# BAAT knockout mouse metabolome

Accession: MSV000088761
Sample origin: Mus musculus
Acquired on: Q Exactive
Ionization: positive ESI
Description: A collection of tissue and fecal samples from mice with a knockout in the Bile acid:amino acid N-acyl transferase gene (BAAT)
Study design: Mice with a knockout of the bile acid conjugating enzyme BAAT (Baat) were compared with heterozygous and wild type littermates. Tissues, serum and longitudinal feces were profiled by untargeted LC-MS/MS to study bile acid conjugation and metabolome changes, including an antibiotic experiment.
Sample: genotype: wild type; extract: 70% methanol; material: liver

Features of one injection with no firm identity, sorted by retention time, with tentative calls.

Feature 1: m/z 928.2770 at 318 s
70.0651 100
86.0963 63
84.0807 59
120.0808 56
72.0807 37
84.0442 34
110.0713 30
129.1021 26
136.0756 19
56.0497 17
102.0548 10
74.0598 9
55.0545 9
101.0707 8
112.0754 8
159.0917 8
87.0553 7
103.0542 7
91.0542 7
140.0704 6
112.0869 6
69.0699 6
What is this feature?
Low-mass fragments fit 159.0917 C10H11N2+, 140.0704 C7H10NO2+, 136.0756 C8H10NO+, 129.1021 C6H13N2O+, 120.0808 C8H10N+, 112.0869 C5H10N3+, 112.0754 C6H10NO+, 110.0713 C5H8N3+, 103.0542 C8H7+, 102.0548 C4H8NO2+, 101.0707 C4H9N2O+, 91.0542 C7H7+, 87.0553 C3H7N2O+, 86.0963 C5H12N+, 84.0807 C5H10N+, 84.0442 C4H6NO+, 74.0598 C3H8NO+, 72.0807 C4H10N+, 70.0651 C4H8N+, 69.0699 C5H9+, 56.0497 C3H6N+, 55.0545 C4H7+. Commonly read as 136.0756 (tyrosine immonium), 120.0808 (phenylalanine immonium), 110.0713 (histidine immonium), though other structures fit. Formula: undetermined. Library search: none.

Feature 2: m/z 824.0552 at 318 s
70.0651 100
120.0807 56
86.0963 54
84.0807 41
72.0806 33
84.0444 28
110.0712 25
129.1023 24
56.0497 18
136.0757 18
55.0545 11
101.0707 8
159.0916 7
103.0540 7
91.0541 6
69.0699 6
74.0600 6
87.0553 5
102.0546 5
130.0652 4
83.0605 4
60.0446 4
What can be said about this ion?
Low-mass fragments fit 159.0916 C10H11N2+, 136.0757 C8H10NO+, 129.1023 C6H13N2O+, 120.0807 C8H10N+, 110.0712 C5H8N3+, 103.0540 C8H7+, 101.0707 C4H9N2O+, 91.0541 C7H7+, 87.0553 C3H7N2O+, 86.0963 C5H12N+, 84.0807 C5H10N+, 84.0444 C4H6NO+, 74.0600 C3H8NO+, 72.0806 C4H10N+, 70.0651 C4H8N+, 69.0699 C5H9+, 56.0497 C3H6N+, 55.0545 C4H7+. Commonly read as 136.0757 (tyrosine immonium), 120.0807 (phenylalanine immonium), 110.0712 (histidine immonium), though other structures fit. Formula: undetermined. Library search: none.

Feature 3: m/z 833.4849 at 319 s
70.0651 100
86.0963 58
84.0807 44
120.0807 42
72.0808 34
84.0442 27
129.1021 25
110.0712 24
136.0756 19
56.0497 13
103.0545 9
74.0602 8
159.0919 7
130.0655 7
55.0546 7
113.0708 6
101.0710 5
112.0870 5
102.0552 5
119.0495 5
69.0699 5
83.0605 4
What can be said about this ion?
Low-mass fragments fit 159.0919 C10H11N2+, 136.0756 C8H10NO+, 130.0655 C9H8N+, 129.1021 C6H13N2O+, 120.0807 C8H10N+, 113.0708 C5H9N2O+, 112.0870 C5H10N3+, 110.0712 C5H8N3+, 103.0545 C8H7+, 102.0552 C4H8NO2+, 101.0710 C4H9N2O+, 86.0963 C5H12N+, 84.0807 C5H10N+, 84.0442 C4H6NO+, 74.0602 C3H8NO+, 72.0808 C4H10N+, 70.0651 C4H8N+, 56.0497 C3H6N+, 55.0546 C4H7+. Commonly read as 136.0756 (tyrosine immonium), 120.0807 (phenylalanine immonium), 110.0712 (histidine immonium), though other structures fit. Formula: undetermined. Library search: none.

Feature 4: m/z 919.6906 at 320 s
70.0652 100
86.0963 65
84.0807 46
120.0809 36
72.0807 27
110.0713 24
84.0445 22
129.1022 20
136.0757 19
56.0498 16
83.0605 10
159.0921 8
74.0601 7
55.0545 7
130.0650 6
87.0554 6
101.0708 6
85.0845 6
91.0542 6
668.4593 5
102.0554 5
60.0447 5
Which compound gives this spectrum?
Low-mass fragments fit 159.0921 C10H11N2+, 136.0757 C8H10NO+, 130.0650 C9H8N+, 129.1022 C6H13N2O+, 120.0809 C8H10N+, 110.0713 C5H8N3+, 101.0708 C4H9N2O+, 91.0542 C7H7+, 87.0554 C3H7N2O+, 86.0963 C5H12N+, 84.0807 C5H10N+, 84.0445 C4H6NO+, 83.0605 C4H7N2+, 74.0601 C3H8NO+, 72.0807 C4H10N+, 70.0652 C4H8N+, 56.0498 C3H6N+, 55.0545 C4H7+. Commonly read as 136.0757 (tyrosine immonium), 120.0809 (phenylalanine immonium), 110.0713 (histidine immonium), though other structures fit. Formula: undetermined. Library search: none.

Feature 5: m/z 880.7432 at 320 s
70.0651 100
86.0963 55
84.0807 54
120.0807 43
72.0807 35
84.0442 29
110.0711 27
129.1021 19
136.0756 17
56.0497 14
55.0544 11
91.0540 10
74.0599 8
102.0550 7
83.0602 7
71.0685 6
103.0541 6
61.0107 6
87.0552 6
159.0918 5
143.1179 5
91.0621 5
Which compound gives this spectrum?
Low-mass fragments fit 159.0918 C10H11N2+, 136.0756 C8H10NO+, 129.1021 C6H13N2O+, 120.0807 C8H10N+, 110.0711 C5H8N3+, 103.0541 C8H7+, 102.0550 C4H8NO2+, 91.0540 C7H7+, 87.0552 C3H7N2O+, 86.0963 C5H12N+, 84.0807 C5H10N+, 84.0442 C4H6NO+, 83.0602 C4H7N2+, 74.0599 C3H8NO+, 72.0807 C4H10N+, 70.0651 C4H8N+, 56.0497 C3H6N+, 55.0544 C4H7+. Commonly read as 136.0756 (tyrosine immonium), 120.0807 (phenylalanine immonium), 110.0711 (histidine immonium), though other structures fit. Formula: undetermined. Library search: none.

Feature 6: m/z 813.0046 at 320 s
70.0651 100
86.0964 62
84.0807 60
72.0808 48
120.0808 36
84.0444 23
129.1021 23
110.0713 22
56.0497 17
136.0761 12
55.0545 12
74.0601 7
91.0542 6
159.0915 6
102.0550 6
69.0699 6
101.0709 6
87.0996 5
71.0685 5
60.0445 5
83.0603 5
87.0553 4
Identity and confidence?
Low-mass fragments fit 159.0915 C10H11N2+, 136.0761 C8H10NO+, 129.1021 C6H13N2O+, 120.0808 C8H10N+, 110.0713 C5H8N3+, 102.0550 C4H8NO2+, 101.0709 C4H9N2O+, 91.0542 C7H7+, 86.0964 C5H12N+, 84.0807 C5H10N+, 84.0444 C4H6NO+, 74.0601 C3H8NO+, 72.0808 C4H10N+, 70.0651 C4H8N+, 69.0699 C5H9+, 56.0497 C3H6N+, 55.0545 C4H7+. Commonly read as 120.0808 (phenylalanine immonium), 110.0713 (histidine immonium), 86.0964 (leucine or isoleucine immonium), though other structures fit. Formula: undetermined. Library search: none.

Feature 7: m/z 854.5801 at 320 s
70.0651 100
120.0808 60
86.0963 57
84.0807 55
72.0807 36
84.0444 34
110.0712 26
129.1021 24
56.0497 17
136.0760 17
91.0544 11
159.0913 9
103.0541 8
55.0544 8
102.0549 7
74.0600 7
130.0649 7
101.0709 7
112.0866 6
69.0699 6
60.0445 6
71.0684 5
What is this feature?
Low-mass fragments fit 159.0913 C10H11N2+, 136.0760 C8H10NO+, 130.0649 C9H8N+, 129.1021 C6H13N2O+, 120.0808 C8H10N+, 112.0866 C5H10N3+, 110.0712 C5H8N3+, 103.0541 C8H7+, 102.0549 C4H8NO2+, 101.0709 C4H9N2O+, 91.0544 C7H7+, 86.0963 C5H12N+, 84.0807 C5H10N+, 84.0444 C4H6NO+, 74.0600 C3H8NO+, 72.0807 C4H10N+, 70.0651 C4H8N+, 69.0699 C5H9+, 60.0445 C2H6NO+, 56.0497 C3H6N+, 55.0544 C4H7+. Commonly read as 136.0760 (tyrosine immonium), 120.0808 (phenylalanine immonium), 110.0712 (histidine immonium), though other structures fit. Formula: undetermined. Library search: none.

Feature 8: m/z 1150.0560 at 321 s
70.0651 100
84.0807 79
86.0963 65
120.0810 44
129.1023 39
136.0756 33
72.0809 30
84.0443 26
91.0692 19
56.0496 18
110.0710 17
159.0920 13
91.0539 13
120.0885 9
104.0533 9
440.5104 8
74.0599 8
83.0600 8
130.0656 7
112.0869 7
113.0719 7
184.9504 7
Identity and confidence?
Low-mass fragments fit 159.0920 C10H11N2+, 136.0756 C8H10NO+, 130.0656 C9H8N+, 129.1023 C6H13N2O+, 120.0810 C8H10N+, 112.0869 C5H10N3+, 110.0710 C5H8N3+, 91.0539 C7H7+, 86.0963 C5H12N+, 84.0807 C5H10N+, 84.0443 C4H6NO+, 83.0600 C4H7N2+, 74.0599 C3H8NO+, 72.0809 C4H10N+, 70.0651 C4H8N+, 56.0496 C3H6N+. Commonly read as 136.0756 (tyrosine immonium), 120.0810 (phenylalanine immonium), 110.0710 (histidine immonium), though other structures fit. Formula: undetermined. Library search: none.

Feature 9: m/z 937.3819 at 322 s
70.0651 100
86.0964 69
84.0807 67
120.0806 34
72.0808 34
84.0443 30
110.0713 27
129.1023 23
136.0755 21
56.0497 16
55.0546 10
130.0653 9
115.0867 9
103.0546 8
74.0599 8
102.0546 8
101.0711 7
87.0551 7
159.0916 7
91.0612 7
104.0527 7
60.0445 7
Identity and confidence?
Low-mass fragments fit 159.0916 C10H11N2+, 136.0755 C8H10NO+, 130.0653 C9H8N+, 129.1023 C6H13N2O+, 120.0806 C8H10N+, 115.0867 C5H11N2O+, 110.0713 C5H8N3+, 103.0546 C8H7+, 102.0546 C4H8NO2+, 101.0711 C4H9N2O+, 87.0551 C3H7N2O+, 86.0964 C5H12N+, 84.0807 C5H10N+, 84.0443 C4H6NO+, 74.0599 C3H8NO+, 72.0808 C4H10N+, 70.0651 C4H8N+, 60.0445 C2H6NO+, 56.0497 C3H6N+, 55.0546 C4H7+. Commonly read as 136.0755 (tyrosine immonium), 120.0806 (phenylalanine immonium), 110.0713 (histidine immonium), though other structures fit. Formula: undetermined. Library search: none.

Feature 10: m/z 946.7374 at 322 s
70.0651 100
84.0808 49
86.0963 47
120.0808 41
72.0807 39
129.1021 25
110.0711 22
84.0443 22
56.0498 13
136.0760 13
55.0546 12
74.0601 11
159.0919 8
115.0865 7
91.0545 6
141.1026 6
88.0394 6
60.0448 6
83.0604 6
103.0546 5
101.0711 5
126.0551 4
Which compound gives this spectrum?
Low-mass fragments fit 159.0919 C10H11N2+, 141.1026 C7H13N2O+, 136.0760 C8H10NO+, 129.1021 C6H13N2O+, 120.0808 C8H10N+, 115.0865 C5H11N2O+, 110.0711 C5H8N3+, 103.0546 C8H7+, 91.0545 C7H7+, 88.0394 C3H6NO2+, 86.0963 C5H12N+, 84.0808 C5H10N+, 84.0443 C4H6NO+, 83.0604 C4H7N2+, 74.0601 C3H8NO+, 72.0807 C4H10N+, 70.0651 C4H8N+, 60.0448 C2H6NO+, 56.0498 C3H6N+, 55.0546 C4H7+. Commonly read as 120.0808 (phenylalanine immonium), 110.0711 (histidine immonium), 86.0963 (leucine or isoleucine immonium), though other structures fit. Formula: undetermined. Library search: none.

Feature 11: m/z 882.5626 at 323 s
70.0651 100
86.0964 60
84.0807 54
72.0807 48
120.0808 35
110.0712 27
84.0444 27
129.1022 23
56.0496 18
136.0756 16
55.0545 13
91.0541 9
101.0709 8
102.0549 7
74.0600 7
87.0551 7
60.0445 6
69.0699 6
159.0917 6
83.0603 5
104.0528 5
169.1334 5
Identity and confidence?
Low-mass fragments fit 159.0917 C10H11N2+, 136.0756 C8H10NO+, 129.1022 C6H13N2O+, 120.0808 C8H10N+, 110.0712 C5H8N3+, 102.0549 C4H8NO2+, 101.0709 C4H9N2O+, 91.0541 C7H7+, 87.0551 C3H7N2O+, 86.0964 C5H12N+, 84.0807 C5H10N+, 84.0444 C4H6NO+, 83.0603 C4H7N2+, 74.0600 C3H8NO+, 72.0807 C4H10N+, 70.0651 C4H8N+, 69.0699 C5H9+, 60.0445 C2H6NO+, 56.0496 C3H6N+, 55.0545 C4H7+. Commonly read as 136.0756 (tyrosine immonium), 120.0808 (phenylalanine immonium), 110.0712 (histidine immonium), though other structures fit. Formula: undetermined. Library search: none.

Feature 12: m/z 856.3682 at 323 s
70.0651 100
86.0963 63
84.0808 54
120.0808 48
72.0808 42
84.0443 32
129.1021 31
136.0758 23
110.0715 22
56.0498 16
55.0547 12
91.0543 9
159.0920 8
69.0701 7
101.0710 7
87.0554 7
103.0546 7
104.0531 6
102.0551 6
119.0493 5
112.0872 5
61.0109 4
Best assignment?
Low-mass fragments fit 159.0920 C10H11N2+, 136.0758 C8H10NO+, 129.1021 C6H13N2O+, 120.0808 C8H10N+, 103.0546 C8H7+, 102.0551 C4H8NO2+, 101.0710 C4H9N2O+, 91.0543 C7H7+, 87.0554 C3H7N2O+, 86.0963 C5H12N+, 84.0808 C5H10N+, 84.0443 C4H6NO+, 72.0808 C4H10N+, 70.0651 C4H8N+, 69.0701 C5H9+, 56.0498 C3H6N+, 55.0547 C4H7+. Commonly read as 136.0758 (tyrosine immonium), 120.0808 (phenylalanine immonium), 86.0963 (leucine or isoleucine immonium), though other structures fit. Formula: undetermined. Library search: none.

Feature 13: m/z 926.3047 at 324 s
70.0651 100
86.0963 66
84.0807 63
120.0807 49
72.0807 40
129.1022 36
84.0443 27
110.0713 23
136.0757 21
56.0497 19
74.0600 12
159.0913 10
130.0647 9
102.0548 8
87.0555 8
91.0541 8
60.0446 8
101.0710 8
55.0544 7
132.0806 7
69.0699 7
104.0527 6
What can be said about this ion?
Low-mass fragments fit 159.0913 C10H11N2+, 136.0757 C8H10NO+, 132.0806 C9H10N+, 130.0647 C9H8N+, 129.1022 C6H13N2O+, 120.0807 C8H10N+, 110.0713 C5H8N3+, 102.0548 C4H8NO2+, 101.0710 C4H9N2O+, 91.0541 C7H7+, 87.0555 C3H7N2O+, 86.0963 C5H12N+, 84.0807 C5H10N+, 84.0443 C4H6NO+, 74.0600 C3H8NO+, 72.0807 C4H10N+, 70.0651 C4H8N+, 69.0699 C5H9+, 60.0446 C2H6NO+, 56.0497 C3H6N+, 55.0544 C4H7+. Commonly read as 136.0757 (tyrosine immonium), 120.0807 (phenylalanine immonium), 110.0713 (histidine immonium), though other structures fit. Formula: undetermined. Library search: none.

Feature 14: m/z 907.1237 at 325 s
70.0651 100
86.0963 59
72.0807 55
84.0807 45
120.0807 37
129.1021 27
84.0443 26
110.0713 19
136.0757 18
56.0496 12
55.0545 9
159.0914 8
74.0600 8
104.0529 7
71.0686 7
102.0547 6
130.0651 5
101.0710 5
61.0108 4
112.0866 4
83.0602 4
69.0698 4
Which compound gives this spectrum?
Low-mass fragments fit 159.0914 C10H11N2+, 136.0757 C8H10NO+, 130.0651 C9H8N+, 129.1021 C6H13N2O+, 120.0807 C8H10N+, 110.0713 C5H8N3+, 102.0547 C4H8NO2+, 101.0710 C4H9N2O+, 86.0963 C5H12N+, 84.0807 C5H10N+, 84.0443 C4H6NO+, 74.0600 C3H8NO+, 72.0807 C4H10N+, 70.0651 C4H8N+, 56.0496 C3H6N+, 55.0545 C4H7+. Commonly read as 136.0757 (tyrosine immonium), 120.0807 (phenylalanine immonium), 110.0713 (histidine immonium), though other structures fit. Formula: undetermined. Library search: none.

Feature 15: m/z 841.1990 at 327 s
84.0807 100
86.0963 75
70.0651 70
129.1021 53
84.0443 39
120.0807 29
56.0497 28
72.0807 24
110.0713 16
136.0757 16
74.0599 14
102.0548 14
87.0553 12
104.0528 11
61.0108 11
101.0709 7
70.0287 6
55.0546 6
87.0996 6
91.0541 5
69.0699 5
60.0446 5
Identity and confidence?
Low-mass fragments fit 136.0757 C8H10NO+, 129.1021 C6H13N2O+, 120.0807 C8H10N+, 110.0713 C5H8N3+, 102.0548 C4H8NO2+, 101.0709 C4H9N2O+, 91.0541 C7H7+, 87.0553 C3H7N2O+, 86.0963 C5H12N+, 84.0807 C5H10N+, 84.0443 C4H6NO+, 74.0599 C3H8NO+, 72.0807 C4H10N+, 70.0651 C4H8N+, 70.0287 C3H4NO+, 69.0699 C5H9+, 60.0446 C2H6NO+, 56.0497 C3H6N+, 55.0546 C4H7+. Commonly read as 136.0757 (tyrosine immonium), 120.0807 (phenylalanine immonium), 110.0713 (histidine immonium), though other structures fit. Formula: undetermined. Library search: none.

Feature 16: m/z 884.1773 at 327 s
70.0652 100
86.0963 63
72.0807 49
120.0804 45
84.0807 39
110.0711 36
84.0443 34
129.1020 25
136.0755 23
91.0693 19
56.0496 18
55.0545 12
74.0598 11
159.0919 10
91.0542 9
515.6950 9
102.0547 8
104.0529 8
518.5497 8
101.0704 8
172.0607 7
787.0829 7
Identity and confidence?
Low-mass fragments fit 159.0919 C10H11N2+, 136.0755 C8H10NO+, 129.1020 C6H13N2O+, 120.0804 C8H10N+, 110.0711 C5H8N3+, 102.0547 C4H8NO2+, 101.0704 C4H9N2O+, 91.0542 C7H7+, 86.0963 C5H12N+, 84.0807 C5H10N+, 84.0443 C4H6NO+, 74.0598 C3H8NO+, 72.0807 C4H10N+, 70.0652 C4H8N+, 56.0496 C3H6N+, 55.0545 C4H7+. Commonly read as 136.0755 (tyrosine immonium), 120.0804 (phenylalanine immonium), 110.0711 (histidine immonium), though other structures fit. Formula: undetermined. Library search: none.

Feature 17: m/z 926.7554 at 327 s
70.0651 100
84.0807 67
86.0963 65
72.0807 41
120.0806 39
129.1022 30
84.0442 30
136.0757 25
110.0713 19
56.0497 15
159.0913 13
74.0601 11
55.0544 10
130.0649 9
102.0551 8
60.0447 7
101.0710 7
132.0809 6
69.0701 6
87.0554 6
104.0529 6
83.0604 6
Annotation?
Low-mass fragments fit 159.0913 C10H11N2+, 136.0757 C8H10NO+, 132.0809 C9H10N+, 130.0649 C9H8N+, 129.1022 C6H13N2O+, 120.0806 C8H10N+, 110.0713 C5H8N3+, 102.0551 C4H8NO2+, 101.0710 C4H9N2O+, 87.0554 C3H7N2O+, 86.0963 C5H12N+, 84.0807 C5H10N+, 84.0442 C4H6NO+, 83.0604 C4H7N2+, 74.0601 C3H8NO+, 72.0807 C4H10N+, 70.0651 C4H8N+, 69.0701 C5H9+, 60.0447 C2H6NO+, 56.0497 C3H6N+, 55.0544 C4H7+. Commonly read as 136.0757 (tyrosine immonium), 120.0806 (phenylalanine immonium), 110.0713 (histidine immonium), though other structures fit. Formula: undetermined. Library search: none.

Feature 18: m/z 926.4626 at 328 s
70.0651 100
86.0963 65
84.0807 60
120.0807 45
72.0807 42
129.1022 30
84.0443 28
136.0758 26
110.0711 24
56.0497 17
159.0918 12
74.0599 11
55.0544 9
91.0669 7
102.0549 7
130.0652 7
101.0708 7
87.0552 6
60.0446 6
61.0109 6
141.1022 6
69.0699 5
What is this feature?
Low-mass fragments fit 159.0918 C10H11N2+, 141.1022 C7H13N2O+, 136.0758 C8H10NO+, 130.0652 C9H8N+, 129.1022 C6H13N2O+, 120.0807 C8H10N+, 110.0711 C5H8N3+, 102.0549 C4H8NO2+, 101.0708 C4H9N2O+, 87.0552 C3H7N2O+, 86.0963 C5H12N+, 84.0807 C5H10N+, 84.0443 C4H6NO+, 74.0599 C3H8NO+, 72.0807 C4H10N+, 70.0651 C4H8N+, 69.0699 C5H9+, 60.0446 C2H6NO+, 56.0497 C3H6N+, 55.0544 C4H7+. Commonly read as 136.0758 (tyrosine immonium), 120.0807 (phenylalanine immonium), 110.0711 (histidine immonium), though other structures fit. Formula: undetermined. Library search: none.

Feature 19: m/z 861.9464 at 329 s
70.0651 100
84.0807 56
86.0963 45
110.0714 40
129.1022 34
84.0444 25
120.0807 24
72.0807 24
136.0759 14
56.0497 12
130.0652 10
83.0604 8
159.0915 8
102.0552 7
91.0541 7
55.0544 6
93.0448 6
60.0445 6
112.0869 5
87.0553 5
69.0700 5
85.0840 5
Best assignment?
Low-mass fragments fit 159.0915 C10H11N2+, 136.0759 C8H10NO+, 130.0652 C9H8N+, 129.1022 C6H13N2O+, 120.0807 C8H10N+, 112.0869 C5H10N3+, 110.0714 C5H8N3+, 102.0552 C4H8NO2+, 93.0448 C5H5N2+, 91.0541 C7H7+, 87.0553 C3H7N2O+, 86.0963 C5H12N+, 84.0807 C5H10N+, 84.0444 C4H6NO+, 83.0604 C4H7N2+, 72.0807 C4H10N+, 70.0651 C4H8N+, 60.0445 C2H6NO+, 56.0497 C3H6N+, 55.0544 C4H7+. Commonly read as 120.0807 (phenylalanine immonium), 110.0714 (histidine immonium), 86.0963 (leucine or isoleucine immonium), though other structures fit. Formula: undetermined. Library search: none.

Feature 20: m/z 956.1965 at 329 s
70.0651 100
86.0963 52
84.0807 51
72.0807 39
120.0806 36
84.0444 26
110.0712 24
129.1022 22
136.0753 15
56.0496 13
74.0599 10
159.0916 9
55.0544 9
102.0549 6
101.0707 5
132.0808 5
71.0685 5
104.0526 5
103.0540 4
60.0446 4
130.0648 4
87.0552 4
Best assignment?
Low-mass fragments fit 159.0916 C10H11N2+, 129.1022 C6H13N2O+, 120.0806 C8H10N+, 110.0712 C5H8N3+, 102.0549 C4H8NO2+, 101.0707 C4H9N2O+, 86.0963 C5H12N+, 84.0807 C5H10N+, 84.0444 C4H6NO+, 74.0599 C3H8NO+, 72.0807 C4H10N+, 70.0651 C4H8N+, 56.0496 C3H6N+, 55.0544 C4H7+. Commonly read as 120.0806 (phenylalanine immonium), 110.0712 (histidine immonium), 86.0963 (leucine or isoleucine immonium), though other structures fit. Formula: undetermined. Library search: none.

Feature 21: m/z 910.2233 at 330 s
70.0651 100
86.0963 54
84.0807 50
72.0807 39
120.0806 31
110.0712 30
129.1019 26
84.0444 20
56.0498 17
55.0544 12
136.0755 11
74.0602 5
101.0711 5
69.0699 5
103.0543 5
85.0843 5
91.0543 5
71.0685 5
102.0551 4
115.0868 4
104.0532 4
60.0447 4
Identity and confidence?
Low-mass fragments fit 136.0755 C8H10NO+, 129.1019 C6H13N2O+, 120.0806 C8H10N+, 110.0712 C5H8N3+, 103.0543 C8H7+, 101.0711 C4H9N2O+, 86.0963 C5H12N+, 84.0807 C5H10N+, 84.0444 C4H6NO+, 74.0602 C3H8NO+, 72.0807 C4H10N+, 70.0651 C4H8N+, 69.0699 C5H9+, 56.0498 C3H6N+, 55.0544 C4H7+. Commonly read as 120.0806 (phenylalanine immonium), 110.0712 (histidine immonium), 86.0963 (leucine or isoleucine immonium), though other structures fit. Formula: undetermined. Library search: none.

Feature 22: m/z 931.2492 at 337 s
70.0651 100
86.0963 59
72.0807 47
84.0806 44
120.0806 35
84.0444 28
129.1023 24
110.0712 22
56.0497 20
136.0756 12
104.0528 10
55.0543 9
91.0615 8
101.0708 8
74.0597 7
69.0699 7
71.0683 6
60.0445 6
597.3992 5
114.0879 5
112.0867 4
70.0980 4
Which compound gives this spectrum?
Low-mass fragments fit 136.0756 C8H10NO+, 129.1023 C6H13N2O+, 120.0806 C8H10N+, 110.0712 C5H8N3+, 101.0708 C4H9N2O+, 86.0963 C5H12N+, 84.0806 C5H10N+, 84.0444 C4H6NO+, 74.0597 C3H8NO+, 72.0807 C4H10N+, 70.0651 C4H8N+, 69.0699 C5H9+, 60.0445 C2H6NO+, 56.0497 C3H6N+, 55.0543 C4H7+. Commonly read as 120.0806 (phenylalanine immonium), 110.0712 (histidine immonium), 86.0963 (leucine or isoleucine immonium), though other structures fit. Formula: undetermined. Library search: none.
